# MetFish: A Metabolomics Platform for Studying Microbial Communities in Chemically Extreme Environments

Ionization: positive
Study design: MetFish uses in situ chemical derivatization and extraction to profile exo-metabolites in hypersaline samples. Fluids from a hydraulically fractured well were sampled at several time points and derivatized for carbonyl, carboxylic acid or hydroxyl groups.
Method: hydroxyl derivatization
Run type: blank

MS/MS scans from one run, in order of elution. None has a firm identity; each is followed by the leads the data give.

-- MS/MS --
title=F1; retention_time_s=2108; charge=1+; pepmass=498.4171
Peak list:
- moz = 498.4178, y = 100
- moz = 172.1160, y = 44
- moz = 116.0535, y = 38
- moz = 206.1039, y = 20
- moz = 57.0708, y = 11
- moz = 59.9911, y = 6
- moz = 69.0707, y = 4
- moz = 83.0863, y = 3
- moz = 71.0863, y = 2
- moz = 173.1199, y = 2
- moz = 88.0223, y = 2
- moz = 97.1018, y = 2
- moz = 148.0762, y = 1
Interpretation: By mass alone: 83.0863 C6H11+, 71.0863 C5H11+, 69.0707 C5H9+, 57.0708 C4H9+.

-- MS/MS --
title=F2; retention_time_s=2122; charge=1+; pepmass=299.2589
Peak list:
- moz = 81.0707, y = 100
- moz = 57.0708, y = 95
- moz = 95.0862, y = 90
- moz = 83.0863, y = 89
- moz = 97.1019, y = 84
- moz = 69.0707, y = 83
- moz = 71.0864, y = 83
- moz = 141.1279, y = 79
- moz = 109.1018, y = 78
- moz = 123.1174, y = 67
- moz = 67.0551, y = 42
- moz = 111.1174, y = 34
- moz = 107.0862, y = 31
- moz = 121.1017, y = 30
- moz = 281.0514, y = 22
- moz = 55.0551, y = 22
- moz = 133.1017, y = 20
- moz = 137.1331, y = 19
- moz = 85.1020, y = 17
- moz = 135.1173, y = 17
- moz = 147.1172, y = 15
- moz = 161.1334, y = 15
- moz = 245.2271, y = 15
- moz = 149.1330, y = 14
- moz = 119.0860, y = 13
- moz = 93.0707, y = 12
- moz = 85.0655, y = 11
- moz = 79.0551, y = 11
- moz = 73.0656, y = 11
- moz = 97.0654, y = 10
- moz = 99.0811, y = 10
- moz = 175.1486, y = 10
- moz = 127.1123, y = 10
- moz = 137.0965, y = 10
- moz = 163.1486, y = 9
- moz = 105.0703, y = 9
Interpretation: Likely formula C18H34O3 ([M+H]+, ion C18H35O3+).
Structure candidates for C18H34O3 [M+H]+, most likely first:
9-Oxooctadecanoic acid, CCCCCCCCCC(=O)CCCCCCCC(=O)O, p=0.46
10-Oxooctadecanoic acid, CCCCCCCCC(=O)CCCCCCCCC(=O)O, p=0.05
FA 18:1+1O, CCCCCCCCC1OC1CCCCCCCC(=O)O, p=0.04
something else, p=0.45
Peaks:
245.2271 = C18H29+ (3 H2O lost)
163.1486 = C12H19+
161.1334 = C12H17+
149.1330 = C11H17+
147.1172 = C11H15+
141.1279 = C9H17O+
137.1331 = C10H17+
137.0965 = C9H13O+
135.1173 = C10H15+
133.1017 = C10H13+
127.1123 = C8H15O+
123.1174 = C9H15+
121.1017 = C9H13+
119.0860 = C9H11+
111.1174 = C8H15+
109.1018 = C8H13+
107.0862 = C8H11+
105.0703 = C8H9+
99.0811 = C6H11O+
97.1019 = C7H13+
97.0654 = C6H9O+
95.0862 = C7H11+
93.0707 = C7H9+
85.1020 = C6H13+
85.0655 = C5H9O+
83.0863 = C6H11+
81.0707 = C6H9+
79.0551 = C6H7+
73.0656 = C4H9O+
71.0864 = C5H11+
69.0707 = C5H9+
67.0551 = C5H7+
57.0708 = C4H9+
55.0551 = C4H7+

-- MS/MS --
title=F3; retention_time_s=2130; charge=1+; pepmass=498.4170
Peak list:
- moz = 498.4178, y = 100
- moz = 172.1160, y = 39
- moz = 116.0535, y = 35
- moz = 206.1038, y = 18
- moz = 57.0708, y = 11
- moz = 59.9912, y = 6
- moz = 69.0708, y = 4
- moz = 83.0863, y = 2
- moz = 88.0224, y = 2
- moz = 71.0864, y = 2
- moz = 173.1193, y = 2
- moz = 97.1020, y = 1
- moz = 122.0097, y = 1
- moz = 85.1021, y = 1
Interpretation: Candidate ion formulas, none certain: C30H60NS2+ 0.28. By mass alone: 83.0863 C6H11+, 69.0708 C5H9+, 57.0708 C4H9+.

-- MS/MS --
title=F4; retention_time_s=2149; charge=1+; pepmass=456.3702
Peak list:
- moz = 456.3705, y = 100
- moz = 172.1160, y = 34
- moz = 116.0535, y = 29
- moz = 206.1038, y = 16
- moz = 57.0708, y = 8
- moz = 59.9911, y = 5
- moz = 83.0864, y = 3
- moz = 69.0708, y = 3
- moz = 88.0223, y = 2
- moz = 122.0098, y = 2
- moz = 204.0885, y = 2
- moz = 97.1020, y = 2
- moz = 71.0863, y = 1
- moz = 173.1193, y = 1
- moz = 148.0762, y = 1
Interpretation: Ion formula probably C27H54NS2+.
Structure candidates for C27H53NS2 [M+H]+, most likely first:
CCCCCCCCC=CCCCCCCCCSC(=S)N(CCCC)CCCC (in silico), p=0.15
something else, p=0.85
Peaks:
456.3705 = C27H54NS2+ precursor
206.1038 = C9H20NS2+
204.0885 = C9H18NS2+
172.1160 = C9H18NS+
122.0098 = C3H8NS2+
116.0535 = C5H10NS+
97.1020 = C7H13+
88.0223 = C3H6NS+
83.0864 = C6H11+
71.0863 = C5H11+
69.0708 = C5H9+
59.9911 = CH2NS+
57.0708 = C4H9+

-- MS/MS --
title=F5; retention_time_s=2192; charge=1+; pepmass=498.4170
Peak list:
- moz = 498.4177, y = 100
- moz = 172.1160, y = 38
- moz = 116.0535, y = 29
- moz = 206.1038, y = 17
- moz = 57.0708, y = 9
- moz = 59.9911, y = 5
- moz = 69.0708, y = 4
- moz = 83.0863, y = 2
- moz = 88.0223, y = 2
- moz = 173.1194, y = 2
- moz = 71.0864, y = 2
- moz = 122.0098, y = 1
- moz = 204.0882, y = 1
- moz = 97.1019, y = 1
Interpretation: Candidate ion formulas, none certain: C30H60NS2+ 0.25. By mass alone: 83.0863 C6H11+, 69.0708 C5H9+, 57.0708 C4H9+.

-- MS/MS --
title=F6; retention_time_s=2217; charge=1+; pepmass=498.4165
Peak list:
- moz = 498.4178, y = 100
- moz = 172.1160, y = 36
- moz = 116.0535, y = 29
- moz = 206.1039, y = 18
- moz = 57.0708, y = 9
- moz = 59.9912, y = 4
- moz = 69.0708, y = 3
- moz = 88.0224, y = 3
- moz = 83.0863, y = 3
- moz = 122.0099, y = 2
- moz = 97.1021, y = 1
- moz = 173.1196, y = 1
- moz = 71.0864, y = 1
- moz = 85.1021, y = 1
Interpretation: Candidate ion formulas, none certain: C30H60NS2+ 0.27. By mass alone: 83.0863 C6H11+, 69.0708 C5H9+, 57.0708 C4H9+.

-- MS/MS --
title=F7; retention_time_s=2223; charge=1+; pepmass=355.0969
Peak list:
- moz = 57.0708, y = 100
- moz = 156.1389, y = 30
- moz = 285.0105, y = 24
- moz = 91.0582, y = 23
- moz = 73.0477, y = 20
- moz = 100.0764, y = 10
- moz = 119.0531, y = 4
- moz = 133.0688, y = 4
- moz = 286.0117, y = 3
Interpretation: Candidate ion formulas, none certain: C15H19N2O6S+ 0.17. By mass alone: 100.0764 C5H10NO+, 57.0708 C4H9+.

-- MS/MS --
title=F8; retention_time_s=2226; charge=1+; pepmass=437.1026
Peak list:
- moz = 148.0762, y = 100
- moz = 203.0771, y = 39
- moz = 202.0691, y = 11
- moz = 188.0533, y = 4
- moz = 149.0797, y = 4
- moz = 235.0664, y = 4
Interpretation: Unassigned.

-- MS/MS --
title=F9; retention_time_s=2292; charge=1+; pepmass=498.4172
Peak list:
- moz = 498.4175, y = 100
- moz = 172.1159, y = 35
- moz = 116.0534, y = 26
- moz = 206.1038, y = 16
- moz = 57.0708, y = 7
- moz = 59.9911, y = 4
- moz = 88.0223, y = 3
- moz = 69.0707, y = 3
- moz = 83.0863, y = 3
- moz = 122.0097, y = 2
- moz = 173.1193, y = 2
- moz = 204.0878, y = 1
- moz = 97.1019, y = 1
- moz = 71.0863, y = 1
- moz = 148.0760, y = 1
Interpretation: By mass alone: 83.0863 C6H11+, 69.0707 C5H9+, 57.0708 C4H9+.

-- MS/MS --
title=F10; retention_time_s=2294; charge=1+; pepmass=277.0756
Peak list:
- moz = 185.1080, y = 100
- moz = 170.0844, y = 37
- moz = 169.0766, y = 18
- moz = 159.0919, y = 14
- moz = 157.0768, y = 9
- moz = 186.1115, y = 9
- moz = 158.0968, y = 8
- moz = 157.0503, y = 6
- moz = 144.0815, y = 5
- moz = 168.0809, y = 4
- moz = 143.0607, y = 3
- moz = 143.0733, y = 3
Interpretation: Reads as calcium adduct ion (CaC14H13N4+).

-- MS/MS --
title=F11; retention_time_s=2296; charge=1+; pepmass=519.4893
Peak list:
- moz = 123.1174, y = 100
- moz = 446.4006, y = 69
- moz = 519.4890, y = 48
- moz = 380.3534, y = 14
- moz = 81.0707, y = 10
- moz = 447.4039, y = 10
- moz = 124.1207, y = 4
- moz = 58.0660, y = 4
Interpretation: Likely formula C33H62N2O2 ([M+H]+, ion C33H63N2O2+).
Structure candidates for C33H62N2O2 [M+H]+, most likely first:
CCCCCCCCCCCCCCCCCCCCC1CC(=O)N(C2CC(C)(C)NC(C)(C)C2)C1=O (in silico), p=0.19
something else, p=0.81
Peaks:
519.4890 = C33H63N2O2+ precursor
446.4006 = C29H52NO2+ (C4H11N lost)
380.3534 = C24H46NO2+
123.1174 = C9H15+
81.0707 = C6H9+

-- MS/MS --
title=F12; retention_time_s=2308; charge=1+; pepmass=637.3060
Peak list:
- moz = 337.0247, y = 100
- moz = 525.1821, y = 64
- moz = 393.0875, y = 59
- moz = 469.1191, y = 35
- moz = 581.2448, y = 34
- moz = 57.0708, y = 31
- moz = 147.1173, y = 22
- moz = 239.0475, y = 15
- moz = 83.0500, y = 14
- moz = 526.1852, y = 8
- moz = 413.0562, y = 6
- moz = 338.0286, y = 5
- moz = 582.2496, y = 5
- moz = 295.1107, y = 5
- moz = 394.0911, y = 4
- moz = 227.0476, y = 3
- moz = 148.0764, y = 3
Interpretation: Likely formula C33H50O8P2 ([M+H]+, ion C33H51O8P2+).
Structure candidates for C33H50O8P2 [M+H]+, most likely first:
CC(C)(C)c1ccc(OP2(=O)OCC3(CO2)COP(=O)(Oc2ccc(C(C)(C)C)cc2C(C)(C)C)OC3)c(C(C)(C)C)c1, p=0.40
something else, p=0.60
Peaks:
581.2448 = C29H43O8P2+ (C4H8 lost)
525.1821 = C25H35O8P2+
469.1191 = C21H27O8P2+
413.0562 = C17H19O8P2+
393.0875 = C15H23O8P2+
337.0247 = C11H15O8P2+
295.1107 = C15H20O4P+
239.0475 = C11H12O4P+
147.1173 = C11H15+
83.0500 = C5H7O+
57.0708 = C4H9+

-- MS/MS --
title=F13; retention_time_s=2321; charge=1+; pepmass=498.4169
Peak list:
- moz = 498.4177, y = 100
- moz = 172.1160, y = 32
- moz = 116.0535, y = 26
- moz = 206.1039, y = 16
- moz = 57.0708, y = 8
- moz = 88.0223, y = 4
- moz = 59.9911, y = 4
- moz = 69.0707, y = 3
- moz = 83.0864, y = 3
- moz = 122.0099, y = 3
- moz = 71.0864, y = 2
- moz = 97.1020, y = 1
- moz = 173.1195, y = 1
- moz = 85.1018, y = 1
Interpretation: Candidate ion formulas, none certain: C30H60NS2+ 0.23. By mass alone: 83.0864 C6H11+, 71.0864 C5H11+, 69.0707 C5H9+, 57.0708 C4H9+.

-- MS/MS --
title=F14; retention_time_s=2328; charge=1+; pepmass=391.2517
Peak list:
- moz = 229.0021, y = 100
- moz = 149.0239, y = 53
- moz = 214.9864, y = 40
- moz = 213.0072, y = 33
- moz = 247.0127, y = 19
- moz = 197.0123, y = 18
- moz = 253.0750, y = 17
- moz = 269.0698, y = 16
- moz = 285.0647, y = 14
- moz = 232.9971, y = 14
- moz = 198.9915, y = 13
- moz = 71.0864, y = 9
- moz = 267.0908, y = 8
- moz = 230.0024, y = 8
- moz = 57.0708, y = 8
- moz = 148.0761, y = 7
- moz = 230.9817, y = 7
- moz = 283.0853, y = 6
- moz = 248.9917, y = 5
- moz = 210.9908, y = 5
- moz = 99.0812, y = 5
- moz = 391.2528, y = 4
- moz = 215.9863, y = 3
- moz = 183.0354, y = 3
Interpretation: By mass alone: 71.0864 C5H11+, 57.0708 C4H9+.

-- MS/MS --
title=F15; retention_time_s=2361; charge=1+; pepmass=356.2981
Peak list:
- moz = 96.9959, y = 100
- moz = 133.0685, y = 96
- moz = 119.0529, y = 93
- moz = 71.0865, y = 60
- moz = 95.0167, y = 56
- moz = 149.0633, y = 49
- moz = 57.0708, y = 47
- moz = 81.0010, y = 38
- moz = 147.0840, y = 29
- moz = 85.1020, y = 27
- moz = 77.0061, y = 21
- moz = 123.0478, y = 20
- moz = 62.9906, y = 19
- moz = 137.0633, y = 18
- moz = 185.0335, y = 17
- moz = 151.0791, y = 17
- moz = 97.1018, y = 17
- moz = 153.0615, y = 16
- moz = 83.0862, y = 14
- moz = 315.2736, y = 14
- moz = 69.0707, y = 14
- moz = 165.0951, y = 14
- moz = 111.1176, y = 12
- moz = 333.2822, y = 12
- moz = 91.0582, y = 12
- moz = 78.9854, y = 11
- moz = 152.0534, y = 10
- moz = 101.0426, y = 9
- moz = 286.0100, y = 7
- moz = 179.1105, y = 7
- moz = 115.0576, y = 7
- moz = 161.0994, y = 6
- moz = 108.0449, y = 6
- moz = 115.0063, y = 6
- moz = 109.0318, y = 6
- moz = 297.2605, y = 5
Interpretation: By mass alone: 111.1176 C8H15+, 108.0449 C6H6NO+, 97.1018 C7H13+, 85.1020 C6H13+, 83.0862 C6H11+, 71.0865 C5H11+, 69.0707 C5H9+, 57.0708 C4H9+.

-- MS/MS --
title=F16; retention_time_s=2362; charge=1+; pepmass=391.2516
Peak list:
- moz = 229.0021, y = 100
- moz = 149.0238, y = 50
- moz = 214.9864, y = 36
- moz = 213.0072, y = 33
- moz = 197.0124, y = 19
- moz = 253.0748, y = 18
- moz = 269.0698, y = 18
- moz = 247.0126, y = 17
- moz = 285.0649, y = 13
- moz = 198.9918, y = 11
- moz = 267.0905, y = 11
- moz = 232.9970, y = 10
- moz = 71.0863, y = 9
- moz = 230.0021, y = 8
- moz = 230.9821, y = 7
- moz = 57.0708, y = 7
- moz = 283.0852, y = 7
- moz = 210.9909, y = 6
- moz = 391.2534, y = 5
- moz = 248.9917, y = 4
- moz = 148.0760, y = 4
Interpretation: By mass alone: 71.0863 C5H11+, 57.0708 C4H9+.
